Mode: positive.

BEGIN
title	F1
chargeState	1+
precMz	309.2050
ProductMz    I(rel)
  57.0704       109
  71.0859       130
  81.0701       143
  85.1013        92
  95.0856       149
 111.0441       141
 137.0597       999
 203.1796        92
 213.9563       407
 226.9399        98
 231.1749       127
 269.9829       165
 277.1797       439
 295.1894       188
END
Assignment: C18H29O4+; most likely C18H28O4 as [M+H]+. No structure assigned. A better scan would help confirm this. Confidence 0.72. Observed at 411 s.
Peaks:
- 57.0704 C4H9+
- 71.0859 C5H11+
- 81.0701 C6H9+
- 85.1013 C6H13+
- 95.0856 C7H11+
- 111.0441 C6H7O2+
- 137.0597 C8H9O2+
- 203.1796 C15H23+
- 231.1749 C16H23O+ (loss of C2H6O3)
- 277.1797 C17H25O3+ (loss of CH4O)
- 295.1894 C17H27O4+ (loss of CH2)

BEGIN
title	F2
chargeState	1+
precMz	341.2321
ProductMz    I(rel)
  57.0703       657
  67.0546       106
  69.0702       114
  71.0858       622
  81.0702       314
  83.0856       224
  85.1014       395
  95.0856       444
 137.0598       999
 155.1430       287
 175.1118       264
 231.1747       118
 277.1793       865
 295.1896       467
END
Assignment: Best ion formula, uncertain: C19H33O5+. Confidence 0.53. Observed at 411 s.
Peaks:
- 57.0703 C4H9+
- 67.0546 C5H7+
- 69.0702 C5H9+
- 71.0858 C5H11+
- 81.0702 C6H9+
- 83.0856 C6H11+
- 85.1014 C6H13+
- 95.0856 C7H11+
- 137.0598 C8H9O2+
- 155.1430 C10H19O+
- 175.1118 C12H15O+
- 231.1747 C16H23O+
- 277.1793 C17H25O3+ (loss of C2H8O2)
- 295.1896 C17H27O4+ (loss of C2H6O)

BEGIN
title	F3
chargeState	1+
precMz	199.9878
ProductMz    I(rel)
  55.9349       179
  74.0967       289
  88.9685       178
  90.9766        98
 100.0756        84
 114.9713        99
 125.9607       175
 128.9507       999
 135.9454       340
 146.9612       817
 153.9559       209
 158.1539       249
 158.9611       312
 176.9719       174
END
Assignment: Reads as inorganic or metal-containing ion. Confidence 0.80. Observed at 411 s.

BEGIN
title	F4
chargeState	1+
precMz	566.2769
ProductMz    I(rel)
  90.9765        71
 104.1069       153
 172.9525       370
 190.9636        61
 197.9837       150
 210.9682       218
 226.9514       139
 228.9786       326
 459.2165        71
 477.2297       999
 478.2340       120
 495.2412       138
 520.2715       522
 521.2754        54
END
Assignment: Precursor loses CH2O2 to 520.2715. Small ions: 104.1069 C5H14NO+. Possible markers: 104.1069 (choline). Observed at 412 s.

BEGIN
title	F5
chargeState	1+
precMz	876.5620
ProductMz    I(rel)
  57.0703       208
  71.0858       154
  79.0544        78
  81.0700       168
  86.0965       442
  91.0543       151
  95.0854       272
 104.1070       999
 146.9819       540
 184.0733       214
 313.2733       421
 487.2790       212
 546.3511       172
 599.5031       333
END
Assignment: Best ion formula, uncertain: C43H83NNaO15+. This ion alone may not settle the call. Confidence 0.53. Observed at 412 s.
Peaks:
- 57.0703 C4H9+
- 71.0858 C5H11+
- 79.0544 C6H7+
- 81.0700 C6H9+
- 86.0965 C5H12N+
- 91.0543 C7H7+
- 95.0854 C7H11+
- 104.1070 C5H14NO+
- 313.2733 C19H37O3+
- 599.5031 C37H68NaO4+

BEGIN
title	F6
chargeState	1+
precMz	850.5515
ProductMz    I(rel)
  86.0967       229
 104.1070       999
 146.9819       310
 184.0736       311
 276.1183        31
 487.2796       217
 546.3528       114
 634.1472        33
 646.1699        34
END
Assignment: Small ions: 104.1070 C5H14NO+, 86.0967 C5H12N+. Possible markers: 104.1070 (choline). Observed at 413 s.

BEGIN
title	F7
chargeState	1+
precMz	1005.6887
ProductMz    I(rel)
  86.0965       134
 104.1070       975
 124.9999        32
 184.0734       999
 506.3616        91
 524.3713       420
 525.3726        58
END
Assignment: Small ions: 104.1070 C5H14NO+, 86.0965 C5H12N+. Possible markers: 104.1070 (choline). Observed at 413 s.

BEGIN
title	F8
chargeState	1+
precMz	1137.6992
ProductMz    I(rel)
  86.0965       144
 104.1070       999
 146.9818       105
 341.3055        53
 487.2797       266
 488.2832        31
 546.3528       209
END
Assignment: Small ions: 104.1070 C5H14NO+, 86.0965 C5H12N+. Possible markers: 104.1070 (choline). Observed at 415 s.

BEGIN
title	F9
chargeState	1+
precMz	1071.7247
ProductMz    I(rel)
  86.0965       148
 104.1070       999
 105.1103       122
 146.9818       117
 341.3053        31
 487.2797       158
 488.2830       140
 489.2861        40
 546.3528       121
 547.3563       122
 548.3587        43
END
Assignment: Best ion formula, uncertain: C52H108N2NaO14P2+. The selected precursor is its M+2 isotope peak. Confidence 0.86. Observed at 416 s.

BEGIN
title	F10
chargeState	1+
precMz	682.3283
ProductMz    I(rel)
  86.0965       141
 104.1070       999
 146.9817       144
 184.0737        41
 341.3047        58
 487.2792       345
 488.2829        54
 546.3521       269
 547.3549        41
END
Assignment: Small ions: 104.1070 C5H14NO+, 86.0965 C5H12N+. Possible markers: 104.1070 (choline). Observed at 417 s.

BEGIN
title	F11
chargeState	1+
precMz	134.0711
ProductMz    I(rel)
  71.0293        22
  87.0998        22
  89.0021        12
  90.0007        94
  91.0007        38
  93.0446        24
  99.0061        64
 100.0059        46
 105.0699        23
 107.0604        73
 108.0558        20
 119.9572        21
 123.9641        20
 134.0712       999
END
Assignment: Best ion formula, uncertain: C7H8N3+. Observed at 418 s.

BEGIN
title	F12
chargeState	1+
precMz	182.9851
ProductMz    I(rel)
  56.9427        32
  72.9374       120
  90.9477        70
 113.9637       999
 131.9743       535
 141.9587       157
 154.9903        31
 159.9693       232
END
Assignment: Reads as inorganic or metal-containing ion. Confidence 0.80. Observed at 418 s.

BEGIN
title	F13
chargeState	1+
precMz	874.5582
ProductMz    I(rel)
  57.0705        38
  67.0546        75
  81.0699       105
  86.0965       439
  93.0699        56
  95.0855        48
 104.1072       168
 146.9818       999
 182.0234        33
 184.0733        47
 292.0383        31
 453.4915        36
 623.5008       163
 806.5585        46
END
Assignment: Small ions: 104.1072 C5H14NO+, 93.0699 C7H9+, 86.0965 C5H12N+, 81.0699 C6H9+, 67.0546 C5H7+. Possible markers: 104.1072 (choline). Observed at 419 s.

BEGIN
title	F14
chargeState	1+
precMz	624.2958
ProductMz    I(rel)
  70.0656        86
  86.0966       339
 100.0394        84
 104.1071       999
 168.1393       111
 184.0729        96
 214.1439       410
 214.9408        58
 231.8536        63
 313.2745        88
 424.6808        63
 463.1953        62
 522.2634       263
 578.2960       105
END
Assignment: Candidate ion formulas, none certain: C38H42NO7+ (68% of fragment height). Small ions: 104.1071 C5H14NO+, 100.0394 C4H6NO2+, 86.0966 C5H12N+, 70.0656 C4H8N+. Possible markers: 104.1071 (choline). Observed at 419 s.

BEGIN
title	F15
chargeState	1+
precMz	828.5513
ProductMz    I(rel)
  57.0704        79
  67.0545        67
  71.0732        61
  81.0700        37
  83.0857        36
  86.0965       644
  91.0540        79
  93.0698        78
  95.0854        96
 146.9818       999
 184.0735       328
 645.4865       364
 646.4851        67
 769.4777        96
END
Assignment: C46H80NNaO8P+; most likely C46H80NO8P as [M+Na]+. No structure assigned. Confidence 0.84. Observed at 420 s.
Peaks:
- 57.0704 C4H9+
- 67.0545 C5H7+
- 86.0965 C5H12N+
- 91.0540 C7H7+
- 93.0698 C7H9+
- 95.0854 C7H11+
- 146.9818 C2H5NaO4P+
- 769.4777 C43H71NaO8P+ (loss of C3H9N)

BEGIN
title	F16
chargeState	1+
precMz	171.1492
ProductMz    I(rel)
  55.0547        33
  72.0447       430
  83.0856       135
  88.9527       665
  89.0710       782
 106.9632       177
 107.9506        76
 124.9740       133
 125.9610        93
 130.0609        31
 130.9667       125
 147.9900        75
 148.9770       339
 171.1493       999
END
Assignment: C9H19N2O+; most likely C9H18N2O as [M+H]+. No structure assigned. Observed at 421 s.

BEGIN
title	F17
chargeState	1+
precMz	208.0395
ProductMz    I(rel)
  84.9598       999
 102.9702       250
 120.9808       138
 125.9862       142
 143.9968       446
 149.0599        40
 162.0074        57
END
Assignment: Likely calcium adduct ion: CaC7H10N3O2+. Confidence 0.80. Observed at 421 s.

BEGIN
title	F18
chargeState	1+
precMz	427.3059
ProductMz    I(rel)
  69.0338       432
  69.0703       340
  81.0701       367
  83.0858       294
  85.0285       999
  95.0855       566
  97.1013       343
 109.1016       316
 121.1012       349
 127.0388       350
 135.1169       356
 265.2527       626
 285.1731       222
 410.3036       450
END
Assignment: Precursor loses C6H10O5 to 265.2527. Small ions: 135.1169 C10H15+, 127.0388 C6H7O3+, 121.1012 C9H13+, 109.1016 C8H13+, 97.1013 C7H13+, 95.0855 C7H11+, 85.0285 C4H5O2+, 83.0858 C6H11+, 81.0701 C6H9+, 69.0703 C5H9+, 69.0338 C4H5O+. Observed at 421 s.

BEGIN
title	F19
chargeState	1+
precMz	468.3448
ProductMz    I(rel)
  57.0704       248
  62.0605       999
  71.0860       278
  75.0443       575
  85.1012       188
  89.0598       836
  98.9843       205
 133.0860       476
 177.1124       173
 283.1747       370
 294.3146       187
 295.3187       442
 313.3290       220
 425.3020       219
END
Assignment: Tentatively the lipid LPE O-18:0 (C23H50NO6P, [M+H]+). Confidence 0.57. Observed at 422 s.
Peaks:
- 57.0704 C4H9+
- 62.0605 C2H8NO+
- 71.0860 C5H11+
- 75.0443 C3H7O2+
- 85.1012 C6H13+
- 98.9843 H4O4P+
- 294.3146 C20H40N+
- 425.3020 C21H46O6P+ (loss of C2H5N)

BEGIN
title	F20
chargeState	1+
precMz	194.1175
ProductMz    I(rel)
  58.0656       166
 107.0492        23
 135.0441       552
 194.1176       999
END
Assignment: [M]+ of C11H16NO2; best candidate, uncertain: (4-carboxyphenyl)methyl-trimethylazanium, C[N+](C)(C)Cc1ccc(C(=O)O)cc1. Confidence 0.58. Observed at 423 s.
Candidates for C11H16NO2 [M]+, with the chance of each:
- (4-carboxyphenyl)methyl-trimethylazanium, C[N+](C)(C)Cc1ccc(C(=O)O)cc1 (58%)
- (3-carboxyphenyl)methyl-trimethylazanium, C[N+](C)(C)Cc1cccc(C(=O)O)c1 (6%)
- other (36%)
Peaks:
- 58.0656 C3H8N+
- 107.0492 C7H7O+ (loss of C4H9NO)
- 135.0441 C8H7O2+ (loss of C3H9N)
- 194.1176 precursor

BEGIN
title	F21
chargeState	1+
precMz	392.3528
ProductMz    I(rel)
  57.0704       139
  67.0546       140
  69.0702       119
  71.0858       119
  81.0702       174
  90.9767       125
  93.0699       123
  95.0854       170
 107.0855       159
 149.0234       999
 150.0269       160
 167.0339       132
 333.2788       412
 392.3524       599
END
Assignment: The ion is C25H46NO2+. Confidence 0.97. Observed at 423 s.
Peaks:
- 57.0704 C4H9+
- 67.0546 C5H7+
- 69.0702 C5H9+
- 71.0858 C5H11+
- 81.0702 C6H9+
- 93.0699 C7H9+
- 95.0854 C7H11+
- 107.0855 C8H11+
- 333.2788 C22H37O2+ (loss of C3H9N)
- 392.3524 precursor

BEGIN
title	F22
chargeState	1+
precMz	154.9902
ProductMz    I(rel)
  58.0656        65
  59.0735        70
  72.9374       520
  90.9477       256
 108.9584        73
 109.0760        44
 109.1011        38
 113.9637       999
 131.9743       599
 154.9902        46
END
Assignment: Reads as inorganic or metal-containing ion. Confidence 0.80. Observed at 423 s.

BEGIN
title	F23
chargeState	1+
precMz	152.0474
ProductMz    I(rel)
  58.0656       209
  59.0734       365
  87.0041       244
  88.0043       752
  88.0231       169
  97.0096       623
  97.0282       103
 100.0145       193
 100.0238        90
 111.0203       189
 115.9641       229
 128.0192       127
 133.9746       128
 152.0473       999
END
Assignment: Small ions: 97.0282 C5H5O2+, 58.0656 C3H8N+. Observed at 424 s.

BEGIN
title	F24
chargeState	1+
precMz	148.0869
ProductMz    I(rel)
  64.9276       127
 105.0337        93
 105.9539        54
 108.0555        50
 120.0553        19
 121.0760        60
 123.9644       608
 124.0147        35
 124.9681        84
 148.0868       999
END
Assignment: Best ion formula, uncertain: C8H10N3+. A better scan would help confirm this. Observed at 424 s.

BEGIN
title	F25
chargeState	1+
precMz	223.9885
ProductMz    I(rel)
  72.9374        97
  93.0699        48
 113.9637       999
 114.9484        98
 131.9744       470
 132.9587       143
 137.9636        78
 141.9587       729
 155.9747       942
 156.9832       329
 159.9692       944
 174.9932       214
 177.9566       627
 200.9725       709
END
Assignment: Reads as inorganic or metal-containing ion. Confidence 0.80. Observed at 424 s.

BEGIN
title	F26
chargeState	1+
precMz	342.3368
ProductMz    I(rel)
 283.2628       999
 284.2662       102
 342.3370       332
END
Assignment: [M]+ of C21H44NO2; a weak lead is hexadecanoylcholine, CCCCCCCCCCCCCCCC(=O)OCC[N+](C)(C)C or something close to it. Confidence 0.67. Observed at 427 s.
Candidates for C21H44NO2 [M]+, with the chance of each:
- hexadecanoylcholine, CCCCCCCCCCCCCCCC(=O)OCC[N+](C)(C)C (67%)
- other (33%)
Peaks:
- 283.2628 C18H35O2+ (loss of C3H9N)
- 342.3370 precursor

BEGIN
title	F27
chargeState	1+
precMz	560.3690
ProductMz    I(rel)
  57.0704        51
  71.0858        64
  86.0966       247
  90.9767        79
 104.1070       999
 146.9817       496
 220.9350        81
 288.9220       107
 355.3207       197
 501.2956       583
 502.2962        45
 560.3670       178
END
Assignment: Likely the lipid LPC 19:0 (C27H56NO7P, [M+Na]+). Confidence 0.88. Observed at 427 s.
Peaks:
- 57.0704 C4H9+
- 71.0858 C5H11+
- 86.0966 C5H12N+
- 104.1070 C5H14NO+
- 146.9817 C2H5NaO4P+
- 355.3207 C22H43O3+
- 501.2956 C24H47NaO7P+ (loss of C3H9N)
- 560.3670 precursor

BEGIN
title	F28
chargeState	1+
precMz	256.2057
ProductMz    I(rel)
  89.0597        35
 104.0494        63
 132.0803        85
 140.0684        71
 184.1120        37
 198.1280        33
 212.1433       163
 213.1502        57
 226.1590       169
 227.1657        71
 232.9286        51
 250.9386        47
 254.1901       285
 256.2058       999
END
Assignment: Best ion formula, uncertain: C18H26N+. Observed at 428 s.

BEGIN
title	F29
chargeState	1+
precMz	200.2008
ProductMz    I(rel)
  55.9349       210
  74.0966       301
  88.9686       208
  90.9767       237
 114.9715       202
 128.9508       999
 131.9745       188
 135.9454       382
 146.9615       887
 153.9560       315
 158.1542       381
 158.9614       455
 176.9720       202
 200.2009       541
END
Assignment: C12H26NO+; most likely C12H25NO as [M+H]+. No structure assigned. Some main peaks are unassigned, so the spectrum may be mixed. Observed at 428 s.
